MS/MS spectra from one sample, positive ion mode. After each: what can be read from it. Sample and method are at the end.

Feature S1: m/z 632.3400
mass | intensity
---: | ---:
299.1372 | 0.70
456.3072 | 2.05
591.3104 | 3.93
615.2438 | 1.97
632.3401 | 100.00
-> Mass differences fit C6H8O6 to 456.3072. Composition C32H51NNaO10+; not identified further. This scan alone may not settle the call. Energy setting: 10.

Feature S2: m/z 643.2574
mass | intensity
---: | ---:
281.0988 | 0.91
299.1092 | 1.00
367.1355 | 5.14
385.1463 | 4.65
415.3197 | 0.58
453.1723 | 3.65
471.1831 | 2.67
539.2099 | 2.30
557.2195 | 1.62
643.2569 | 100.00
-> Likely CC(O)CC(=O)OC(C)CC(=O)OC(C)CC(=O)OC(C)CC(=O)OC(C)CC(=O)OC(C)CC(=O)OC(C)CC(=O)O (C28H44O15, [M+Na]+). Class: Carboxylic acids and derivatives. Energy setting: 20.
Candidates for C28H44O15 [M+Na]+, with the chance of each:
  CC(O)CC(=O)OC(C)CC(=O)OC(C)CC(=O)OC(C)CC(=O)OC(C)CC(=O)OC(C)CC(=O)OC(C)CC(=O)O: 75%
  something else: 25%

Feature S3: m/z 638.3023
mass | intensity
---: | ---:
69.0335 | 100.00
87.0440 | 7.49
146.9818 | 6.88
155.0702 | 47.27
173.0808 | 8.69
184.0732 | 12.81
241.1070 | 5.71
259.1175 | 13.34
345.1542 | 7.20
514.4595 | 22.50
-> Likely CC(O)CC(=O)OC(C)CC(=O)OC(C)CC(=O)OC(C)CC(=O)OC(C)CC(=O)OC(C)CC(=O)OC(C)CC(=O)O (C28H44O15, [M+NH4]+). Energy setting: 25.
Candidates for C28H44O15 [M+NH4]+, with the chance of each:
  CC(O)CC(=O)OC(C)CC(=O)OC(C)CC(=O)OC(C)CC(=O)OC(C)CC(=O)OC(C)CC(=O)OC(C)CC(=O)O: 76%
  something else: 24%

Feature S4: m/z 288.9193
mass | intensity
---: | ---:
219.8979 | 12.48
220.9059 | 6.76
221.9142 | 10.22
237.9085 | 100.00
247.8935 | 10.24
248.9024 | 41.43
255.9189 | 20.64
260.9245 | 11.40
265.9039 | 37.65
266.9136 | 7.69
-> Likely inorganic or metal-containing ion. Energy setting: 25.

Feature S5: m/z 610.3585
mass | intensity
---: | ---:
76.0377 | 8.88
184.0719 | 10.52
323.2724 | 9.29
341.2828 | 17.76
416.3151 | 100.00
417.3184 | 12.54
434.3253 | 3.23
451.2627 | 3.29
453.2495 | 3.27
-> Tentatively CC(CCC(=O)NCC(=O)O)C1CCC2C3CCC4CC(OC5OC(C(=O)O)C(O)C(O)C5O)CCC4(C)C3CCC12C or a related isomer (C32H51NO10, [M+H]+). Class: Steroids and steroid derivatives. Energy setting: 25.
Candidates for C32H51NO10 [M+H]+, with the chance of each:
  CC(CCC(=O)NCC(=O)O)C1CCC2C3CCC4CC(OC5OC(C(=O)O)C(O)C(O)C5O)CCC4(C)C3CCC12C: 58%
  something else: 42%

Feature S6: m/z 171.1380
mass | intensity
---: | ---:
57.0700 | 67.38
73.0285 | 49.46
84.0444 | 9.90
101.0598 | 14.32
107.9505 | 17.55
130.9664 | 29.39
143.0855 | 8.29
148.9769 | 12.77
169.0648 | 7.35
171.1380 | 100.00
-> C10H19O2+; most likely C10H18O2 as [M+H]+. No structure assigned. Energy setting: 25.

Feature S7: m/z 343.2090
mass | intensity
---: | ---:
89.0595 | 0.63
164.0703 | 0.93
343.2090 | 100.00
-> Composition C16H32NaO6+; not identified further. This ion alone may not settle the call. Energy setting: 30.

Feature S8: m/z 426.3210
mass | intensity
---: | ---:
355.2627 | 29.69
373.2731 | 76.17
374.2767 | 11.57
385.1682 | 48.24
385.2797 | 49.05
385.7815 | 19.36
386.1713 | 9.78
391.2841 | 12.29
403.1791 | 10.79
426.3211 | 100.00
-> Mass differences fit H2O + NH3 to 391.2841. Tentatively cholic acid, CC(CCC(=O)O)C1CCC2C3C(O)CC4CC(O)CCC4(C)C3CC(O)C12C or a related isomer (C24H40O5, [M+NH4]+). Energy setting: 10.

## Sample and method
Study organism: Homo sapiens
Title: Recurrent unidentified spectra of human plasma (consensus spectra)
